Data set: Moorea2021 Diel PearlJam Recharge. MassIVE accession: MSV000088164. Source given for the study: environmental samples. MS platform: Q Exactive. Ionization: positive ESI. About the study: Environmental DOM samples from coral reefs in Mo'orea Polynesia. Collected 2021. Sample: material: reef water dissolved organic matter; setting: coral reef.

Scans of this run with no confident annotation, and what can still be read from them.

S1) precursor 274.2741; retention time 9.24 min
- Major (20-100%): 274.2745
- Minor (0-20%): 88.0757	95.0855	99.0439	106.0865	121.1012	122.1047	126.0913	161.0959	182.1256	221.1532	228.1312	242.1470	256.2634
Composition C16H36NO2+; not identified further.

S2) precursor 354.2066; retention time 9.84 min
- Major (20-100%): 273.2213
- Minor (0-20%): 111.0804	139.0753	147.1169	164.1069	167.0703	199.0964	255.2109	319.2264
Fragments with one fitting formula: 147.1169 C11H15+, 111.0804 C7H11O+.

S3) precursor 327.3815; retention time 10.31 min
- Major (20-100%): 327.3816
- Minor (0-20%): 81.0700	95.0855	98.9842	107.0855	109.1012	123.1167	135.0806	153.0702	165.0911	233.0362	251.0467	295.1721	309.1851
Fragments with one fitting formula: 123.1167 C9H15+, 109.1012 C8H13+, 107.0855 C8H11+, 95.0855 C7H11+, 81.0700 C6H9+.

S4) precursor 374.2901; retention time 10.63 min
- Major (20-100%): 111.0805 [C7H11O+]	125.0597 [C7H9O2+]	143.0704 [C7H11O3+]	157.0861 [C8H13O3+]	173.1174 [C9H17O3+]	175.0965 [C8H15O4+ (loss of C12H25NO)]	187.1329 [C10H19O3+ (loss of C10H21NO2)]	189.1120 [C9H17O4+ (loss of C11H23NO)]
- Minor (0-20%): 97.0648 [C6H9O+]	99.0806 [C6H11O+]	129.0910 [C7H13O2+]	135.1170 [C10H15+]	153.1275 [C10H17O+]	345.2281
Ion C20H40NO5+, likely [M+NH4]+ of C20H36O5; structure open. Estimated probability 0.85.

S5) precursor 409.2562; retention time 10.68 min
- Major (20-100%): 409.2556 [C21H38NaO6+ (precursor)]
- Minor (0-20%): 81.0700 [C6H9+]	85.0650 [C5H9O+]	93.0699 [C7H9+]	95.0855 [C7H11+]	107.0856 [C8H11+]	109.1011 [C8H13+]	119.0859 [C9H11+]	121.1010 [C9H13+]	123.0803 [C8H11O+]	137.0962 [C9H13O+]	341.2072	377.2851	391.2657
Ion C21H38NaO6+, likely [M+Na]+ of C21H38O6; structure open. Another ion of the same compound would help confirm this. Estimated probability 0.84.

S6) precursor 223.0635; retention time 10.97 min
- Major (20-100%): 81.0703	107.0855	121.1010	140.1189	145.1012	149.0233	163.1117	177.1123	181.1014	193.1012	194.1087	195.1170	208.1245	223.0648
Fragments with one fitting formula: 107.0855 C8H11+, 81.0703 C6H9+.

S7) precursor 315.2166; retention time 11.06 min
- Major (20-100%): 81.0702 [C6H9+]	95.0856 [C7H11+]	101.0598 [C5H9O2+]	111.0441 [C6H7O2+]	115.0754 [C6H11O2+]	129.0546 [C6H9O3+ (loss of C11H22O2)]	143.0705 [C7H11O3+ (loss of C10H20O2)]	161.0811 [C7H13O4+ (loss of C10H18O)]
- Minor (0-20%): 83.0494 [C5H7O+]	97.0649 [C6H9O+]	137.1326 [C10H17+ (loss of C7H14O5)]	147.0651 [C6H11O4+ (loss of C11H20O)]	153.1274 [C10H17O+ (loss of C7H14O4)]	297.1863
Ion C17H31O5+, likely [M+H]+ of C17H30O5; structure open. Estimated probability 0.84.

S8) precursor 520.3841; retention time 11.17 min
- Major (20-100%): 200.1644 [C11H22NO2+]	229.1800 [C13H25O3+]
- Minor (0-20%): 85.1015 [C6H13+]	95.0855 [C7H11+]	182.1541 [C11H20NO+]	201.1476	427.3051 [C24H43O6+ (loss of C3H11NO2)]
Best ion formula, uncertain: C27H54NO8+. Estimated probability 0.85.
